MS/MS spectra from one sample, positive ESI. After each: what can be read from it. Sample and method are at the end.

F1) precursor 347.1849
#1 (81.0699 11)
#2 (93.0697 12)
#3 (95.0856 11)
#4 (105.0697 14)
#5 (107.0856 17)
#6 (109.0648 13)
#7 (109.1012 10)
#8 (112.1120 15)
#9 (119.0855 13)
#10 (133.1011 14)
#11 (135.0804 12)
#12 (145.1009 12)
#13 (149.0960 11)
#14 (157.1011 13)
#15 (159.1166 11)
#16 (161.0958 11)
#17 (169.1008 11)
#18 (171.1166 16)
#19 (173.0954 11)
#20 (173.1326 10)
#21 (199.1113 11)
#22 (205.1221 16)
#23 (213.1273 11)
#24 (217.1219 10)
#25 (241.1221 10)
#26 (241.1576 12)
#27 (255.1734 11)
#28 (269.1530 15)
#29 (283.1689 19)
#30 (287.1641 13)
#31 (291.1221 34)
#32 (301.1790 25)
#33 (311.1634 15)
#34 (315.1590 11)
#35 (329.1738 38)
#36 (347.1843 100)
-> By mass alone: 171.1166 C13H15+, 112.1120 C7H14N+, 107.0856 C8H11+. No confident formula. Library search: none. Elutes at 8.0 min.

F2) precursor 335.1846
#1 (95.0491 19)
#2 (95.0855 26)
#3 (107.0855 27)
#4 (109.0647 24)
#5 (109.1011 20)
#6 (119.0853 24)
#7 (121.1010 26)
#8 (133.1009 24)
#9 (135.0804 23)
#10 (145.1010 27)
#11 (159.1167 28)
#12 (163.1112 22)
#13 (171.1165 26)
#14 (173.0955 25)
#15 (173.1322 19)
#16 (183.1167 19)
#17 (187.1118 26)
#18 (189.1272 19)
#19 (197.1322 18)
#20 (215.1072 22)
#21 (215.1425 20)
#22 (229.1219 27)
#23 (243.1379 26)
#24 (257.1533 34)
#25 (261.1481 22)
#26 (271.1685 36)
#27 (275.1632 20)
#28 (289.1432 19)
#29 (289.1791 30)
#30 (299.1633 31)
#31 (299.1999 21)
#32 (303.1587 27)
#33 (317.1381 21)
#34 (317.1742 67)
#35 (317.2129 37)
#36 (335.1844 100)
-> By mass alone: 171.1165 C13H15+, 159.1167 C12H15+, 107.0855 C8H11+. No confident formula. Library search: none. Elutes at 7.6 min.

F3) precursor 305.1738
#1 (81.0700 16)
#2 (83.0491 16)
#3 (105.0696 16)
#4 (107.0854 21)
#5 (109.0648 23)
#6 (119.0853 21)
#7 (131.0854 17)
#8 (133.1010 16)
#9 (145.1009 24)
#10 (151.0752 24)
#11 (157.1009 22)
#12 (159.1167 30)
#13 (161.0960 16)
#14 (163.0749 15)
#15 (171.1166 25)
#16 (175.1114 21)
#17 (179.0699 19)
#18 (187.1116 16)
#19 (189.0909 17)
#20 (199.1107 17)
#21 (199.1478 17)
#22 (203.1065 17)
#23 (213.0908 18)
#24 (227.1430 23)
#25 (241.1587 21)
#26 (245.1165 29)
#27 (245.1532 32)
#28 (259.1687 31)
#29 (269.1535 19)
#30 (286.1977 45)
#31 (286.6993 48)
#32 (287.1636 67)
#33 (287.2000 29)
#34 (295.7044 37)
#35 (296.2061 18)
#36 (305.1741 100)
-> By mass alone: 171.1166 C13H15+, 159.1167 C12H15+, 109.0648 C7H9O+. No confident formula. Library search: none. Elutes at 8.4 min.

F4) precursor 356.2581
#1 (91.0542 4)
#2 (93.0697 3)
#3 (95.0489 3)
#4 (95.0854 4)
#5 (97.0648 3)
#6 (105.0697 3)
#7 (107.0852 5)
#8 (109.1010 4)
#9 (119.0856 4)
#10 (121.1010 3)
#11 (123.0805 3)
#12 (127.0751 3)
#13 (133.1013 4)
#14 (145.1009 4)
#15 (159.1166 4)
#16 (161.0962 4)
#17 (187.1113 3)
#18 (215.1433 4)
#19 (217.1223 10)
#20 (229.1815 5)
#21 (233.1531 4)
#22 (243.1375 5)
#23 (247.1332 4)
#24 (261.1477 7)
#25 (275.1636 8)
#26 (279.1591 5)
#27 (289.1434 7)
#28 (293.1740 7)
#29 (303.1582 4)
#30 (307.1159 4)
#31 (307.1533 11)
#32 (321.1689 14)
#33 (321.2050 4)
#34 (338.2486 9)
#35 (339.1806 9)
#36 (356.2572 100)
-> By mass alone: 109.1010 C8H13+, 107.0852 C8H11+, 95.0854 C7H11+. No confident formula. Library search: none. Elutes at 8.1 min.

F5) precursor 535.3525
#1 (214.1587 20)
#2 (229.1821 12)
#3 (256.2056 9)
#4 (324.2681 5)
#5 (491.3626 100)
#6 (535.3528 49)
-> No confident formula. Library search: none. Elutes at 7.7 min.

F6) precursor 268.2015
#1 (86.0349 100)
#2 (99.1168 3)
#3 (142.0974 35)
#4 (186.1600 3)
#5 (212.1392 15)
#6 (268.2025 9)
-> By mass alone: 142.0974 C6H12N3O+. No confident formula. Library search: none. Elutes at 7.8 min.

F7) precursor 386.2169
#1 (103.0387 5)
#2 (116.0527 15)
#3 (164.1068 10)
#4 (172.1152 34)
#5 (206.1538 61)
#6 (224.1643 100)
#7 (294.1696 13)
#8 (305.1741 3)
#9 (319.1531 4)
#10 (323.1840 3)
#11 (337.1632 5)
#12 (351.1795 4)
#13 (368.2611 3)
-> By mass alone: 164.1068 C10H14NO+, 103.0387 C4H7O3+. No confident formula. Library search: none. Elutes at 7.8 min.

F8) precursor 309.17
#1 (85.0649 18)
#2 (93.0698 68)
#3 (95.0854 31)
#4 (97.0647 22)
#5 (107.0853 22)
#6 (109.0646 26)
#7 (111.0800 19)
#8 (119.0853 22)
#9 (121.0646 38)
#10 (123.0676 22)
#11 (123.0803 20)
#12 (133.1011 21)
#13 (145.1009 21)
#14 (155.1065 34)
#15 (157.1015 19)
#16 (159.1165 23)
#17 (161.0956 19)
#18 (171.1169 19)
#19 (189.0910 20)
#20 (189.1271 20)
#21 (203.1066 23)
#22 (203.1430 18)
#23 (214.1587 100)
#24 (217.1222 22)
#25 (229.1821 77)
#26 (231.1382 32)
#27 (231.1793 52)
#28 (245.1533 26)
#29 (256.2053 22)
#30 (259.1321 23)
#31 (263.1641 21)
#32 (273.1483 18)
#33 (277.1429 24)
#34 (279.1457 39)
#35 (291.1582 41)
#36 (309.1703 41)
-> By mass alone: 155.1065 C9H15O2+, 121.0646 C8H9O+, 93.0698 C7H9+. No confident formula. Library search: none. Elutes at 7.6 min.

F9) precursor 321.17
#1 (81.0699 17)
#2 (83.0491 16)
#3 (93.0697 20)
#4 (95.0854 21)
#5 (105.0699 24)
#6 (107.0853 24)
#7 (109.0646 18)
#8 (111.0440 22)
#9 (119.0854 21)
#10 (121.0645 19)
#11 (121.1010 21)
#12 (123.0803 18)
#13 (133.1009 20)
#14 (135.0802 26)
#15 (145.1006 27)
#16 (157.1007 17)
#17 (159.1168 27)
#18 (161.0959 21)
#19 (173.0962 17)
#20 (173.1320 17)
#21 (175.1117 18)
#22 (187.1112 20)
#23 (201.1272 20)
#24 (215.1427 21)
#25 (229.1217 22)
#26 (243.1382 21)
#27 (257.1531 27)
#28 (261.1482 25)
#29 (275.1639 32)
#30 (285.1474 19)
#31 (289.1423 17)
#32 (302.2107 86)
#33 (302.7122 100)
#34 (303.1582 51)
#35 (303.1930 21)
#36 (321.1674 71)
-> By mass alone: 159.1168 C12H15+, 135.0802 C9H11O+, 107.0853 C8H11+. No confident formula. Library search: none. Elutes at 8.2 min.

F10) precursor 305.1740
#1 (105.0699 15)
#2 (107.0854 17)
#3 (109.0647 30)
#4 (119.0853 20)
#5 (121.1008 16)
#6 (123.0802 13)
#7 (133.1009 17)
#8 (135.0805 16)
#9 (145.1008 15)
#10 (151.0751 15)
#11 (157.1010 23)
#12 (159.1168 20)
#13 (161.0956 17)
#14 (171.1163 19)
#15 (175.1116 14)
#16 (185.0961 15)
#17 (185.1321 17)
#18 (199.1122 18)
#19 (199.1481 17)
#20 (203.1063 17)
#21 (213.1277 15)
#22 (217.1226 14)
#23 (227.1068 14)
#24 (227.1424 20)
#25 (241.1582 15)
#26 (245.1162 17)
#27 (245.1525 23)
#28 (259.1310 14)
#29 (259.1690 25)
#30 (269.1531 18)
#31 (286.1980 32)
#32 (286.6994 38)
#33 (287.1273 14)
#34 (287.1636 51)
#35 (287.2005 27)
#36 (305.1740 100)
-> By mass alone: 159.1168 C12H15+, 157.1010 C12H13+, 109.0647 C7H9O+. No confident formula. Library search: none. Elutes at 8.1 min.

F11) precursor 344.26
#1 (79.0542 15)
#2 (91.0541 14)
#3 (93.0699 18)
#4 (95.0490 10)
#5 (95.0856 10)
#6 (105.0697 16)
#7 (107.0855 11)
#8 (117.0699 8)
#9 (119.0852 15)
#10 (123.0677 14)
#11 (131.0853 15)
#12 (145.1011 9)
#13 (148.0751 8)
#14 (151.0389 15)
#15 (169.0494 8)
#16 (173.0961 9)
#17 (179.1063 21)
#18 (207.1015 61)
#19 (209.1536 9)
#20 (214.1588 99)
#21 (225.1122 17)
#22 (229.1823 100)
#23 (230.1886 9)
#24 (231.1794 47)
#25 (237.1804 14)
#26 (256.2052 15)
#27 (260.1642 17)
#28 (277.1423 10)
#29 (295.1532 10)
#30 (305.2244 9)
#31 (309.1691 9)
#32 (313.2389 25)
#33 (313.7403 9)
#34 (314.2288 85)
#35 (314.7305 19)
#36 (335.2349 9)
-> By mass alone: 105.0697 C8H9+, 93.0699 C7H9+, 79.0542 C6H7+. No confident formula. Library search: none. Elutes at 7.9 min.

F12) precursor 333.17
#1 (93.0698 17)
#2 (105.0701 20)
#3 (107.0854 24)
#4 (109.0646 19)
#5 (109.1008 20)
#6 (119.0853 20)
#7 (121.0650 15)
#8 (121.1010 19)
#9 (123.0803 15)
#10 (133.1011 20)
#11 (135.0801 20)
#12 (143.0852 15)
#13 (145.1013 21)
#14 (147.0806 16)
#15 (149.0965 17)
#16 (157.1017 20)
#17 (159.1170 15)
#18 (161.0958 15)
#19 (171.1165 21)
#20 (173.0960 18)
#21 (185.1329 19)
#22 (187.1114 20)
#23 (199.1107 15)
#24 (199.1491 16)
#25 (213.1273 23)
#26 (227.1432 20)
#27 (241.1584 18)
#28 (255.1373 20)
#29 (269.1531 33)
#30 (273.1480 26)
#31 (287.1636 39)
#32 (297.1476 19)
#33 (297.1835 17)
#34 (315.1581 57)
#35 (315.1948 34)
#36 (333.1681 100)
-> By mass alone: 171.1165 C13H15+, 119.0853 C9H11+, 107.0854 C8H11+. No confident formula. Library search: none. Elutes at 7.7 min.

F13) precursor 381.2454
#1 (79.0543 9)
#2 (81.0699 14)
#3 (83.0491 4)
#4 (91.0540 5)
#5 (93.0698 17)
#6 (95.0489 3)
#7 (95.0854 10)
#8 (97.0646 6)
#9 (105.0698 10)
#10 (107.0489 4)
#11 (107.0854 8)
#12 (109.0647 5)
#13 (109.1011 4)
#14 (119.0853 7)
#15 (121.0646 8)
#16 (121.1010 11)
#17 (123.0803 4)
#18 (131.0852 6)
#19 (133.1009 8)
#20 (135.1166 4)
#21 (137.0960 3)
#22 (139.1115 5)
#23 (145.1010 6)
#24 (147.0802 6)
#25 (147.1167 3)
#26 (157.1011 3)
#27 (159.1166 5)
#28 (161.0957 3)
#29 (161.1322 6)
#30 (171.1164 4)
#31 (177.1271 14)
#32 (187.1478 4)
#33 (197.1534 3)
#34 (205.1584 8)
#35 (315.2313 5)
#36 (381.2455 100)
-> By mass alone: 121.1010 C9H13+, 93.0698 C7H9+, 81.0699 C6H9+. No confident formula. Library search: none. Elutes at 8.2 min.

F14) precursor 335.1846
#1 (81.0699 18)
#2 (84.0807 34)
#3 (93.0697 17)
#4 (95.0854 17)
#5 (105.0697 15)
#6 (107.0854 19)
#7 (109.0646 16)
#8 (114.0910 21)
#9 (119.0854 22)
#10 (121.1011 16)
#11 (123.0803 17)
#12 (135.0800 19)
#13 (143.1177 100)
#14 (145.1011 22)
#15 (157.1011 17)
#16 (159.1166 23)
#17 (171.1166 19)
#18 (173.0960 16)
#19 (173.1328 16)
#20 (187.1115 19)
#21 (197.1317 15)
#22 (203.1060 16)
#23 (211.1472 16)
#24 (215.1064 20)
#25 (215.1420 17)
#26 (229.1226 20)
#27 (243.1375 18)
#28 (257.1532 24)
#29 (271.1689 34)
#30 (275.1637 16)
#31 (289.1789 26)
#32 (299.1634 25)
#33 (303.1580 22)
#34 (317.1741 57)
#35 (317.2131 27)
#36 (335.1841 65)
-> By mass alone: 159.1166 C12H15+, 143.1177 C7H15N2O+, 84.0807 C5H10N+. No confident formula. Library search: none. Elutes at 7.7 min.

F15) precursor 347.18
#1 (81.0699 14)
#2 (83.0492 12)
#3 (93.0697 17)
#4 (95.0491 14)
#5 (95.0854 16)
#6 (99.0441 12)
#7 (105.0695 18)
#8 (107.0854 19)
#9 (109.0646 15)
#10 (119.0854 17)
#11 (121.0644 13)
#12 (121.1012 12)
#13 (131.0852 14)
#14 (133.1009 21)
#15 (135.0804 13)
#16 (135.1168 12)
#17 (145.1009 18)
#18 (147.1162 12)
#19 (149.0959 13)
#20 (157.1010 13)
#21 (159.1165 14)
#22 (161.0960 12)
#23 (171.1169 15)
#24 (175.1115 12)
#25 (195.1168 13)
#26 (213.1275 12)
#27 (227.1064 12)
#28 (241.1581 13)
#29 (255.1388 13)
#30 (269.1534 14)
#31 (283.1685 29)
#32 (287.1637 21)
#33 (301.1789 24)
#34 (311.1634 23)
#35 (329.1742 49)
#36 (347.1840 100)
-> By mass alone: 107.0854 C8H11+, 105.0695 C8H9+, 93.0697 C7H9+. No confident formula. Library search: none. Elutes at 8.3 min.

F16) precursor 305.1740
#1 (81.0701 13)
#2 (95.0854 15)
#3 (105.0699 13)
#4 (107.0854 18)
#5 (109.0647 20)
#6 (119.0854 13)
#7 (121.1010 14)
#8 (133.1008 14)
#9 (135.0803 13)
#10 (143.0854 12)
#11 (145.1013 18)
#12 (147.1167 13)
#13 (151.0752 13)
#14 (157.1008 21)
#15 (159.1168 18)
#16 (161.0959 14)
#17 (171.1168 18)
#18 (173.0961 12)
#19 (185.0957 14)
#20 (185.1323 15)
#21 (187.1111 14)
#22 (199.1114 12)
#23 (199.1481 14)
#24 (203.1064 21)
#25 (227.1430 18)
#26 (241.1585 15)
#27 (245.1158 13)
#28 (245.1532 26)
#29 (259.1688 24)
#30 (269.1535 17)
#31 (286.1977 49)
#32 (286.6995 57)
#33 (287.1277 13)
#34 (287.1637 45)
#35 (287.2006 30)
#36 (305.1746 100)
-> By mass alone: 159.1168 C12H15+, 157.1008 C12H13+, 109.0647 C7H9O+. No confident formula. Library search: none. Elutes at 8.2 min.
